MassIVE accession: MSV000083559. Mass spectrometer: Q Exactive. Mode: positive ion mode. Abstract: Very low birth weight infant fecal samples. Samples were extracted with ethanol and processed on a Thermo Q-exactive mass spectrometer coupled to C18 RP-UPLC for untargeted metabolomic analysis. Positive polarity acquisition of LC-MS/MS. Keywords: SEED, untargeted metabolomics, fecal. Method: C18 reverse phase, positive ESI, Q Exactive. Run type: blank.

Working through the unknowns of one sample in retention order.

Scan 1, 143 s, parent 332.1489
105.0334 (89, C7H5O+), 149.0598 (999, C9H9O2+), 150.0632 (102)
Call: [M+NH4]+ of C18H18O5; best candidate, uncertain: Diethylene glycol dibenzoate, O=C(OCCOCCOC(=O)c1ccccc1)c1ccccc1. Likely class: Benzene and substituted derivatives.
Chance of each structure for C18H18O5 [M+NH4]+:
  Diethylene glycol dibenzoate, O=C(OCCOCCOC(=O)c1ccccc1)c1ccccc1 70%
  none of these 30%

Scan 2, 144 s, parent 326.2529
57.0340 (107, C3H5O+), 59.0496 (999, C3H7O+), 80.9480 (59), 117.0910 (299, C6H13O2+), 175.1332 (66, C9H19O3+)
Call: [M+NH4]+ of C15H32O6; best candidate, uncertain: PPG (5), CC(O)COC(C)COC(C)COC(C)COC(C)CO. Likely class: Organooxygen compounds.
Chance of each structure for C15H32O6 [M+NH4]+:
  PPG (5), CC(O)COC(C)COC(C)COC(C)COC(C)CO 70%
  OCCCOCCCOCCCOCCCOCCCO 9%
  CC(O)COCC(C)OC(C)COCC(C)OC(C)CO 3%
  none of these 18%

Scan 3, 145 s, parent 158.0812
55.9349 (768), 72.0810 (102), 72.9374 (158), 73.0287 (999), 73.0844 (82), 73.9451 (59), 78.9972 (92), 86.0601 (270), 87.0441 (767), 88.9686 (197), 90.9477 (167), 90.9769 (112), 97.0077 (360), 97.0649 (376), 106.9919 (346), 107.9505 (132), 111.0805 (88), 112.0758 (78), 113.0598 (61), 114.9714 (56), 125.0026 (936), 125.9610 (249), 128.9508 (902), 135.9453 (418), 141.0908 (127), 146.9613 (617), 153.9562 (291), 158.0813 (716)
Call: Tentative composition C7H12NO3+. Much of the strong signal is not assigned to this ion.

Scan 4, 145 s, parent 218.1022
73.0286 (701, C3H5O2+), 80.9481 (180), 82.9451 (142), 86.0603 (209, C4H8NO+), 87.0441 (924, C4H7O2+), 90.9768 (77), 97.1013 (63, C7H13+), 105.0337 (60, C7H5O+), 158.0812 (999, C7H12NO3+ (C2H4O2 lost)), 159.0845 (127), 172.0968 (138, C8H14NO3+ (CH2O2 lost)), 194.9416 (54), 212.9530 (44)
Call: Likely formula C9H15NO5 ([M+H]+, ion C9H16NO5+).

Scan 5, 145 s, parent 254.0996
69.0704 (43, C5H9+), 87.0441 (743, C4H7O2+), 101.0597 (143, C5H9O2+), 109.1015 (47, C8H13+), 172.0970 (999, C8H14NO3+ (C2H3NaO2 lost)), 173.1007 (91), 186.1127 (132, C9H16NO3+ (CHNaO2 lost)), 194.0789 (88, C8H13NNaO3+ (C2H4O2 lost)), 254.1004 (167, precursor)
Call: [M+Na]+ of C10H17NO5; best candidate, uncertain: 2-[acetyl(2-acetyloxyethyl)amino]ethyl acetate, CC(=O)OCCN(CCOC(C)=O)C(C)=O. Likely class: Carboxylic acids and derivatives.
Chance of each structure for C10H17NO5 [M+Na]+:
  2-[acetyl(2-acetyloxyethyl)amino]ethyl acetate, CC(=O)OCCN(CCOC(C)=O)C(C)=O 63%
  none of these 37%

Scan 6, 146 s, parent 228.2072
67.0546 (131, C5H7+), 72.0810 (953, C4H10N+), 73.0286 (123), 81.0700 (113, C6H9+), 90.9767 (999), 93.0700 (140, C7H9+), 95.0856 (154, C7H11+), 99.0440 (153), 99.0805 (117, C6H11O+), 100.1122 (288, C6H14N+), 105.0700 (88, C8H9+), 107.0854 (126, C8H11+), 109.0649 (103, C7H9O+), 109.1011 (410, C8H13+), 111.0803 (88, C7H11O+), 123.0806 (273, C8H11O+), 125.0959 (154, C8H13O+), 127.1115 (107, C8H15O+), 133.1016 (146), 151.1121 (159), 156.1380 (575, C9H18NO+ (C3H8N2 lost)), 163.9406 (112), 167.0715 (91), 181.0496 (127), 181.9511 (94), 183.1493 (558, C10H19N2O+ (C2H7N lost)), 209.0800 (96), 209.1522 (95)
Call: Tentative composition C12H26N3O+. A better scan would help confirm this.

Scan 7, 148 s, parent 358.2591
62.0605 (50, C2H8NO+), 81.0700 (52, C6H9+), 101.0234 (47, C4H5O3+), 102.0914 (999, C5H12NO+), 103.0946 (47), 123.1169 (166, C9H15+), 128.1069 (44, C7H14NO+), 358.2591 (330, precursor)
Call: Tentative composition C19H36NO5+.
Chance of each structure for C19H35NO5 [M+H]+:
  CCCCOC(=O)CCC(=O)OC1CC(C)(C)N(CCO)C(C)(C)C1 (in silico) 12%
  none of these 88%

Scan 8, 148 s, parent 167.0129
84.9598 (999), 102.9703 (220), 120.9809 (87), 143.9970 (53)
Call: Likely inorganic or metal-containing ion.

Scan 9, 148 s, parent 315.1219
105.0335 (173, C7H5O+ benzoyl), 149.0598 (999, C9H9O2+ (piece *CCOC(=O)c1ccccc1)), 150.0632 (106)
Call: [M+H]+ of C18H18O5, probably Diethylene glycol dibenzoate, O=C(OCCOCCOC(=O)c1ccccc1)c1ccccc1.
Chance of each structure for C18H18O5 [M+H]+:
  Diethylene glycol dibenzoate, O=C(OCCOCCOC(=O)c1ccccc1)c1ccccc1 84%
  none of these 16%

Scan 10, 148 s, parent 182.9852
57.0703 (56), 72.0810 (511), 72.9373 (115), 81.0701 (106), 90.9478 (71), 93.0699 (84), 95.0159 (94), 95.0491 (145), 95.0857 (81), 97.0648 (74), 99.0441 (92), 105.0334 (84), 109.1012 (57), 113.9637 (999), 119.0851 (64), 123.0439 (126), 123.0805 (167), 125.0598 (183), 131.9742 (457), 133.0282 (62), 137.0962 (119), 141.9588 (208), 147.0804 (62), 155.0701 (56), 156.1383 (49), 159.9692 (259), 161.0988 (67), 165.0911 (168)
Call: Likely iron adduct ion: FeC5H7N2O2+. A better scan would help confirm this.

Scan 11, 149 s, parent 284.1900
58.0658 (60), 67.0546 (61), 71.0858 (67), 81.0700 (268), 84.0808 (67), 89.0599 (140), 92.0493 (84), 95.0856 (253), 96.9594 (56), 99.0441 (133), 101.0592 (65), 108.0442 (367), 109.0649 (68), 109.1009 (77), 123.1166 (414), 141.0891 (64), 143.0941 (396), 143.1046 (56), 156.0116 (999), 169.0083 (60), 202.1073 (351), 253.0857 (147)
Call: Low-mass fragments fit 123.1166 C9H15+, 109.1009 C8H13+, 95.0856 C7H11+, 92.0493 C6H6N+, 84.0808 C5H10N+, 81.0700 C6H9+, 71.0858 C5H11+, 67.0546 C5H7+, 58.0658 C3H8N+. Formula: undetermined. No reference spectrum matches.

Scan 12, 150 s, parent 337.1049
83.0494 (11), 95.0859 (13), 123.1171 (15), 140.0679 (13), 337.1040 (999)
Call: Tentative composition C18H18NaO5+. A better scan would help confirm this.

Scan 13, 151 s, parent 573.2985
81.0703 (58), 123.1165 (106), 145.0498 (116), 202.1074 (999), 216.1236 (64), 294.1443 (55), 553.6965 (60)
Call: Low-mass fragments fit 123.1165 C9H15+, 81.0703 C6H9+. Formula: undetermined. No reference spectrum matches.

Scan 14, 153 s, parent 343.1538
105.0335 (761, C7H5O+), 123.1170 (49, C9H15+), 163.0755 (999, C10H11O2+), 164.0786 (119)
Call: [M+H]+ of C20H22O5; best candidate, uncertain: Di(propylene glycol) dibenzoate, CC(COCC(C)OC(=O)c1ccccc1)OC(=O)c1ccccc1. Likely class: Benzene and substituted derivatives.
Chance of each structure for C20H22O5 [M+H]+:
  Di(propylene glycol) dibenzoate, CC(COCC(C)OC(=O)c1ccccc1)OC(=O)c1ccccc1 61%
  2-(2-benzoyloxypropoxy)propyl benzoate, CC(COC(=O)c1ccccc1)OCC(C)OC(=O)c1ccccc1 11%
  3-(3-benzoyloxypropoxy)propyl benzoate, O=C(OCCCOCCCOC(=O)c1ccccc1)c1ccccc1 10%
  2-(1-benzoyloxypropan-2-yloxy)propyl benzoate, CC(COC(=O)c1ccccc1)OC(C)COC(=O)c1ccccc1 9%
  none of these 9%

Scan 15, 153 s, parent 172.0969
55.0547 (46, C4H7+), 72.0446 (119, C3H6NO+), 83.0856 (43, C6H11+ (C2H3NO3 lost)), 87.0442 (999, C4H7O2+ (C4H7NO lost)), 88.0473 (45), 88.9527 (44), 89.0710 (143), 100.1122 (67, C6H14N+ (C2O3 lost)), 101.0597 (48, C5H9O2+ (C3H5NO lost)), 122.0193 (119), 130.9664 (62), 132.0038 (60), 148.9773 (141), 150.0144 (252), 172.0969 (235, precursor)
Call: Tentative composition C8H14NO3+.

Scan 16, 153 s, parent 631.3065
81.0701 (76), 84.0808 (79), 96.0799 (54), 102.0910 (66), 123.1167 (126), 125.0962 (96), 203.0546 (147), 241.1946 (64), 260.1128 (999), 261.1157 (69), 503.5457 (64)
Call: Low-mass fragments fit 123.1167 C9H15+, 84.0808 C5H10N+, 81.0701 C6H9+. Formula: undetermined. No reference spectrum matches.

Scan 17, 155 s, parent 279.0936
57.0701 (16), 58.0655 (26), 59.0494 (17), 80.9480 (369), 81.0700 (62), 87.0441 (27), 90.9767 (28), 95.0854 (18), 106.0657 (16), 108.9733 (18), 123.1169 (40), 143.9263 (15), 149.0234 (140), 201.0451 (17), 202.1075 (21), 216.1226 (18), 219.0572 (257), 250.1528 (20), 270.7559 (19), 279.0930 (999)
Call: The ion is C18H16OP+.

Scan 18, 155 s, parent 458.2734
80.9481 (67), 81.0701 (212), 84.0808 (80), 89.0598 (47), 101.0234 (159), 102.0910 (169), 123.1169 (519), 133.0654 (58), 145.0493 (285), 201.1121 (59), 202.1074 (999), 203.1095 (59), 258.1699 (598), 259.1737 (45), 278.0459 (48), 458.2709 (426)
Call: Low-mass fragments fit 123.1169 C9H15+, 101.0234 C4H5O3+, 84.0808 C5H10N+, 81.0701 C6H9+. Tentative formulas, best first: C23H40NO8+ 0.27. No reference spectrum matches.

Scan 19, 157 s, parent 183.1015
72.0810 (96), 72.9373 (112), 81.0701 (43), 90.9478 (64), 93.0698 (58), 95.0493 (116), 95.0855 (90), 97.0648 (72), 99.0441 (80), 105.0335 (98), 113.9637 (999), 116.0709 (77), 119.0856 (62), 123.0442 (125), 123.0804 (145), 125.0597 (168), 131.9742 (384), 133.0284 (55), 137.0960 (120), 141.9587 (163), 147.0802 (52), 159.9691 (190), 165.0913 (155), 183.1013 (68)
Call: Likely formula C10H14O3 ([M+H]+, ion C10H15O3+). Much of the strong signal is not assigned to this ion.
